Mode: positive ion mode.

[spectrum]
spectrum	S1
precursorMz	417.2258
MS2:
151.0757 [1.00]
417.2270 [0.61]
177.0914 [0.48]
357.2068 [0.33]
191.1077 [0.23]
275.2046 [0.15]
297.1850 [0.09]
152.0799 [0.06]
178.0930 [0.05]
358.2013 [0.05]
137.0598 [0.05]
Likely CCCCCC(CC(CCc1ccc(OC)c(OC)c1)OC(C)=O)OC(C)=O or a close isomer (C22H34O6, [M+Na]+). Confidence 0.73. Retention time: 449 s.
Chance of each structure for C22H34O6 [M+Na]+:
- 73% CCCCCC(CC(CCc1ccc(OC)c(OC)c1)OC(C)=O)OC(C)=O
- 27% none of these
Fragment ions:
- 417.2270 precursor
- 357.2068 C20H30NaO4+ (loss of C2H4O2)
- 297.1850 C18H26NaO2+
- 191.1077 C12H15O2+
- 177.0914 C11H13O2+
- 151.0757 C9H11O2+
- 137.0598 C8H9O2+

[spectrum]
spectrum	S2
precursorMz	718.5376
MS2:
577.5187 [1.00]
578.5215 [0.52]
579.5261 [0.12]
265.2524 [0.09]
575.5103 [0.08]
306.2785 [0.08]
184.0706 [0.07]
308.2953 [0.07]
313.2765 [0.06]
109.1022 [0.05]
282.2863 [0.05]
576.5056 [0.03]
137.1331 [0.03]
Ion formula C39H77NO8P+; adduct and structure open. Retention time: 470 s.

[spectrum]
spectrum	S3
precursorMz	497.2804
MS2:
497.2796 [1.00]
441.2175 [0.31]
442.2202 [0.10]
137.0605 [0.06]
[M+Na]+ of C28H43O4P; best candidate, uncertain: bis(2,4-ditert-butylphenyl) hydrogen phosphate, CC(C)(C)c1ccc(OP(=O)(O)Oc2ccc(C(C)(C)C)cc2C(C)(C)C)c(C(C)(C)C)c1. Class: Organic phosphoric acids and derivatives. Another ion of the same compound would help confirm this. Confidence 0.54. Retention time: 493 s.
Fragment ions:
- 497.2796 precursor
- 441.2175 C24H35NaO4P+ (loss of C4H8)

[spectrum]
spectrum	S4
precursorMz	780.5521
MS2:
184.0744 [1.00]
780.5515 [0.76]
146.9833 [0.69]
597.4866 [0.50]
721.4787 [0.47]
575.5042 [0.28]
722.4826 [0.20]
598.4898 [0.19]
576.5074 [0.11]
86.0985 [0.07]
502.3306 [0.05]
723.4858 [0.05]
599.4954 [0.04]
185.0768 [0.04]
Best ion formula, uncertain: C42H80NNaO8P+. Confidence 0.62. Retention time: 514 s.
Fragment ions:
- 780.5515 precursor
- 721.4787 C39H71NaO8P+ (loss of C3H9N)
- 146.9833 C2H5NaO4P+

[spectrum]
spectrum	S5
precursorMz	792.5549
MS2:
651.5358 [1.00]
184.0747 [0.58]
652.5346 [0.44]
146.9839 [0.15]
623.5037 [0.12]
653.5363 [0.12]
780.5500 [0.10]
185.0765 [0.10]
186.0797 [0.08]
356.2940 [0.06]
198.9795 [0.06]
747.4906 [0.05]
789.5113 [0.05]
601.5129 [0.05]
Ion formula C45H79NO8P+; adduct and structure open. Retention time: 562 s.

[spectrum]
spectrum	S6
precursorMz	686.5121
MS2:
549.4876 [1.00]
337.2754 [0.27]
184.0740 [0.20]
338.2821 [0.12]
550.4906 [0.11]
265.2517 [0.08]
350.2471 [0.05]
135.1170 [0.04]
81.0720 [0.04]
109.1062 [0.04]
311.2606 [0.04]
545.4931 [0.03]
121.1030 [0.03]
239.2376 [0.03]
Ion formula C38H73NO7P+; adduct and structure open. Retention time: 564 s.

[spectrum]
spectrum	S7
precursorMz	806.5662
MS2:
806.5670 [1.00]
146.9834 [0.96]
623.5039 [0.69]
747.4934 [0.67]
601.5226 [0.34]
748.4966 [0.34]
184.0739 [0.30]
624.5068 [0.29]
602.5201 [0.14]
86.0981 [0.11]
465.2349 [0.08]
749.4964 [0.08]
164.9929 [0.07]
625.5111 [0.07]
Best ion formula, uncertain: C44H82NNaO8P+. Confidence 0.74. Retention time: 565 s.
Fragment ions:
- 806.5670 precursor
- 748.4966 C40H72NNaO8P+ (loss of C4H10)
- 602.5201 C38H68NO4+
- 164.9929 C2H7NaO5P+
- 146.9834 C2H5NaO4P+

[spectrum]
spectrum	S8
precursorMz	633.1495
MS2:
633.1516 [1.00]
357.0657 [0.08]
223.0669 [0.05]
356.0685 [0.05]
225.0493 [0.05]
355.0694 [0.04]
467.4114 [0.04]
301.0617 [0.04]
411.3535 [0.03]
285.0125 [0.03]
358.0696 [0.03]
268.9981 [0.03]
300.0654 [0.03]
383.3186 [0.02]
Likely siloxane background ion. This scan alone may not settle the call. Confidence 0.93. Retention time: 571 s.

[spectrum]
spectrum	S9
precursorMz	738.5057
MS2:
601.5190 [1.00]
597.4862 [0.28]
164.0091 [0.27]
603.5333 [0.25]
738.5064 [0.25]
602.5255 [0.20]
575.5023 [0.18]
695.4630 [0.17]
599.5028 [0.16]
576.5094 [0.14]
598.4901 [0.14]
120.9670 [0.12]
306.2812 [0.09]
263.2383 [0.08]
Ion C39H74NNaO8P+, likely [M+Na]+ of C39H74NO8P; structure open. Class: Glycerophospholipids. Confidence 0.83. Retention time: 573 s.
Fragment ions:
- 738.5064 precursor
- 695.4630 C37H69NaO8P+ (loss of C2H5N)
- 603.5333 C37H72NaO4+
- 601.5190 C37H70NaO4+
- 599.5028 C37H68NaO4+
- 597.4862 C37H66NaO4+
- 306.2812 C20H36NO+
- 263.2383 C18H31O+
- 164.0091 C2H8NNaO4P+

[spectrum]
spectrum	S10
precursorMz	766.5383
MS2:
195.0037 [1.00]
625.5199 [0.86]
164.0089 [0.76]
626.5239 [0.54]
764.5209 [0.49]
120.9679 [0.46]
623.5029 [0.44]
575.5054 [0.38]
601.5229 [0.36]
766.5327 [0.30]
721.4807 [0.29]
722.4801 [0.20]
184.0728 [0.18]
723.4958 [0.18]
Ion formula C43H77NO8P+; adduct and structure open. Retention time: 578 s.

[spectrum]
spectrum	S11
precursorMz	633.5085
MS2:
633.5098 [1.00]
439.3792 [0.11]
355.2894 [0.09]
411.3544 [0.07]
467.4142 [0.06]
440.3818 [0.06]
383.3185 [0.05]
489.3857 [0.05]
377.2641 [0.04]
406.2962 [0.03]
Best ion formula, uncertain: C37H70NaO6+. This scan alone may not settle the call. Retention time: 583 s.

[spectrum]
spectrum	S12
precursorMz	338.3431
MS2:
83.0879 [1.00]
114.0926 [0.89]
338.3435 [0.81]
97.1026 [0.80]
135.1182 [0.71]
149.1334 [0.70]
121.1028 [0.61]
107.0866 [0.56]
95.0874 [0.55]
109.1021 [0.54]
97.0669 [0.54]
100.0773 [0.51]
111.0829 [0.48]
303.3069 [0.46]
Ion formula C22H44NO+; adduct and structure open. Confidence 1.00. Retention time: 584 s.
Fragment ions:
- 338.3435 precursor
- 303.3069 C22H39+ (loss of H2O + NH3)
- 149.1334 C11H17+
- 135.1182 C10H15+
- 121.1028 C9H13+
- 114.0926 C6H12NO+
- 109.1021 C8H13+
- 107.0866 C8H11+
- 100.0773 C5H10NO+
- 97.1026 C7H13+

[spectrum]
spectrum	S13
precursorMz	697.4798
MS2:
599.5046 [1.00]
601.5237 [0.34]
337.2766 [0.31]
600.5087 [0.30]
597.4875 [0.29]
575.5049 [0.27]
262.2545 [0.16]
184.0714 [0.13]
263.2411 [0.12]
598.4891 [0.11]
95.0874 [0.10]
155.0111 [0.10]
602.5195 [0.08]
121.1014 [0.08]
A weak lead: PA 36:4, C39H69O8P, [M+H]+. Confidence 0.50. Retention time: 594 s.
Fragment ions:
- 601.5237 C39H69O4+ (loss of HO4P)
- 599.5046 C39H67O4+ (loss of H3PO4)
- 575.5049 C37H67O4+
- 337.2766 C21H37O3+
- 155.0111 C3H8O5P+
- 121.1014 C9H13+

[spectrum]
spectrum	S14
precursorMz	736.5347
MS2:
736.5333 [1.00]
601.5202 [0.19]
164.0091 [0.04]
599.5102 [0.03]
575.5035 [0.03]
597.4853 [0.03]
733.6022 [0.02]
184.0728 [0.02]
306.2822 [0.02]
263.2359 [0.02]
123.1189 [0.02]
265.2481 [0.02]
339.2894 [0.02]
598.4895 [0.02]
A weak lead: HexCer 34:2;O3, C40H75NO9, [M+Na]+. Another ion of the same compound would help confirm this. Confidence 0.89. Retention time: 598 s.
Fragment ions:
- 736.5333 precursor
- 599.5102 C39H67O4+
- 598.4895 C38H64NO4+
- 575.5035 C35H68NaO4+
- 339.2894 C19H40NaO3+
- 306.2822 C20H36NO+
- 263.2359 C16H32NaO+
- 164.0091 C6H5NaO4+•

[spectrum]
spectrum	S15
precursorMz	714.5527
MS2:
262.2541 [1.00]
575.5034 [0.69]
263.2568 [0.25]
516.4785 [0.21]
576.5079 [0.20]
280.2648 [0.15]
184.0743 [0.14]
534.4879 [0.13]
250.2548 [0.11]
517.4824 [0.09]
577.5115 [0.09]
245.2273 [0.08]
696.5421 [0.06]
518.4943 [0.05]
A weak lead: HexCer 34:2;O3, C40H75NO9, [M+H]+. Confidence 0.53. Retention time: 599 s.
Fragment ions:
- 696.5421 C40H74NO8+ (loss of H2O)
- 518.4943 C34H64NO2+
- 280.2648 C18H34NO+
- 262.2541 C18H32N+
- 250.2548 C17H32N+
- 245.2273 C18H29+
- 184.0743 C9H12O4+•

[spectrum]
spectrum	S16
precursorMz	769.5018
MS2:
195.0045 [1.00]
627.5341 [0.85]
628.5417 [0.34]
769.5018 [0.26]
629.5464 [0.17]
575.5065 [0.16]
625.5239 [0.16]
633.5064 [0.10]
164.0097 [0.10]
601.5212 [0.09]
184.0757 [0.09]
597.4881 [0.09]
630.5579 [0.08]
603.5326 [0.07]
Ion C40H75NaO10P+, likely [M+Na]+ of C40H75O10P; structure open. Class: Glycerophospholipids. Confidence 0.84. Retention time: 601 s.
Fragment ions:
- 769.5018 precursor
- 627.5341 C39H72NaO4+
- 195.0045 C3H9NaO6P+
- 164.0097 C6H5NaO4+•

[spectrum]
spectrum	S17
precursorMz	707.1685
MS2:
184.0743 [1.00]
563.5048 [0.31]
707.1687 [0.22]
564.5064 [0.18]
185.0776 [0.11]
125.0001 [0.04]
Likely siloxane background ion. This scan alone may not settle the call. Confidence 0.93. Retention time: 603 s.

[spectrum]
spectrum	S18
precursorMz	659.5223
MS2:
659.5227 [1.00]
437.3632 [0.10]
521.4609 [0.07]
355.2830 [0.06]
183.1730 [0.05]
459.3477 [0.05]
Ion C39H72NaO6+, likely [M+Na]+ of C39H72O6; structure open. This scan alone may not settle the call. Confidence 0.76. Retention time: 612 s.
Fragment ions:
- 659.5227 precursor
- 459.3477 C27H48NaO4+
- 355.2830 C19H40NaO4+

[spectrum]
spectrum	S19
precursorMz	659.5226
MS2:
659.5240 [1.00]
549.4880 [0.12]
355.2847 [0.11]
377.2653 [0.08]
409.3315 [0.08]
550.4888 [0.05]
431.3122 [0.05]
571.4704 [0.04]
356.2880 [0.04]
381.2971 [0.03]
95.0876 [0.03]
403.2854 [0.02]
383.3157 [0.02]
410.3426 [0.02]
Ion C39H72NaO6+, likely [M+Na]+ of C39H72O6; structure open. This scan alone may not settle the call. Confidence 0.76. Retention time: 643 s.
Fragment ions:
- 659.5240 precursor
- 571.4704 C35H64NaO4+ (loss of C4H8O2)
- 403.2854 C23H40NaO4+
- 383.3157 C21H44NaO4+

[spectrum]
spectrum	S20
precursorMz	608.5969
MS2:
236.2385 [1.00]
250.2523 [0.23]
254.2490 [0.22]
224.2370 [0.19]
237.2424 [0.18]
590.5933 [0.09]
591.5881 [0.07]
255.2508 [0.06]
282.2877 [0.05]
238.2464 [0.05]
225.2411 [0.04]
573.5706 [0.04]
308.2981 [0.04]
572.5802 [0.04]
Likely the lipid Cer 39:1;O2 (C39H77NO3, [M+H]+). This scan alone may not settle the call. Confidence 0.79. Retention time: 652 s.
Fragment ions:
- 590.5933 C39H76NO2+ (loss of H2O)
- 308.2981 C20H38NO+
- 254.2490 C16H32NO+
- 236.2385 C16H30N+

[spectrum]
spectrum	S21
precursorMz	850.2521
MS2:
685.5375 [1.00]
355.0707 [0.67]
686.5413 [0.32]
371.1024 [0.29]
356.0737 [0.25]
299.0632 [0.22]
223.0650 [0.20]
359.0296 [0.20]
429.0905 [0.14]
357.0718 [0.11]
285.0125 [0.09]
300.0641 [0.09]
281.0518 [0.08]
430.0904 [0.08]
Likely siloxane background ion. Confidence 0.95. Retention time: 656 s.

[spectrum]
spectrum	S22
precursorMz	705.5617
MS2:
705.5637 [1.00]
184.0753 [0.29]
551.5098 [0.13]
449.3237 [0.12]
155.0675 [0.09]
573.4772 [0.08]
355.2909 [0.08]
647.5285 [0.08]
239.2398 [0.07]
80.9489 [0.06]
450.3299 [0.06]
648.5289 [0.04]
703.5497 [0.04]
Ranked ion formulas (unconfirmed): C38H77N2O9+ (score 0.09, explains 86%). Retention time: 671 s.

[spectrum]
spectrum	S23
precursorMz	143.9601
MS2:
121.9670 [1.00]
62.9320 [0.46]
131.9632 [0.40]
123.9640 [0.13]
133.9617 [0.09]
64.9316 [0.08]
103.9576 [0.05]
Likely inorganic or metal-containing ion. Confidence 0.80. Retention time: 683 s.

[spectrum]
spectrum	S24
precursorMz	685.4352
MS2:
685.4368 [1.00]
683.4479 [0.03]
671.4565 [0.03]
Best ion formula, uncertain: C42H63NaO4P+. Another ion of the same compound would help confirm this. Retention time: 704 s.

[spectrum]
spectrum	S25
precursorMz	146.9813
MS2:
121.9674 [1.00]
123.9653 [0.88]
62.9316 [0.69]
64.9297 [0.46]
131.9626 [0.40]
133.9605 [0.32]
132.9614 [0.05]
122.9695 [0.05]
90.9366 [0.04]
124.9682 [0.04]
Likely inorganic or metal-containing ion. Confidence 0.80. Retention time: 714 s.

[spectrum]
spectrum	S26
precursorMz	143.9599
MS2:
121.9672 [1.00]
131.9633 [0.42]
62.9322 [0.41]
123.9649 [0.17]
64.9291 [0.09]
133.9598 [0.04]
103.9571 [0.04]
Likely inorganic or metal-containing ion. Confidence 0.80. Retention time: 716 s.

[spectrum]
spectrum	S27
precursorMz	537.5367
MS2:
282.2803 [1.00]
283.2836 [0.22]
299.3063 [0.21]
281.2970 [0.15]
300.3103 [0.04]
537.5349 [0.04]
Tentatively N-[2-(hexadecanoylamino)ethyl]hexadecanamide, CCCCCCCCCCCCCCCC(=O)NCCNC(=O)CCCCCCCCCCCCCCC or a related isomer (C34H68N2O2, [M+H]+). Confidence 0.68. Retention time: 717 s.
Chance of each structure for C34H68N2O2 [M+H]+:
- 68% N-[2-(hexadecanoylamino)ethyl]hexadecanamide, CCCCCCCCCCCCCCCC(=O)NCCNC(=O)CCCCCCCCCCCCCCC
- 32% none of these
Fragment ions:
- 537.5349 precursor
- 299.3063 C18H39N2O+
- 282.2803 C18H36NO+
- 281.2970 C18H37N2+

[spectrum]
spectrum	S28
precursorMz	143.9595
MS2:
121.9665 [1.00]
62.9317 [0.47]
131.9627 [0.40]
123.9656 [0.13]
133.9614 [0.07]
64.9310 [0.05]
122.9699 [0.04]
Likely inorganic or metal-containing ion. Confidence 0.80. Retention time: 754 s.

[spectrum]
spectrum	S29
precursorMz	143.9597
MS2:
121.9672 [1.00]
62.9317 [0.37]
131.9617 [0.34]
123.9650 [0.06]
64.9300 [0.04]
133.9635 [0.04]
Likely inorganic or metal-containing ion. Confidence 0.80. Retention time: 783 s.

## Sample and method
Source given for the study: food metagenome
Instrument: maXis
Extract: ethanol-water (9:1)
Food category: food_source_plant
Setting: liquid
Material: Peanut_sauce
Method: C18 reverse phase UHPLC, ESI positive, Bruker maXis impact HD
Dataset: GFOP - Food - Beverage - Data set 1
Tags: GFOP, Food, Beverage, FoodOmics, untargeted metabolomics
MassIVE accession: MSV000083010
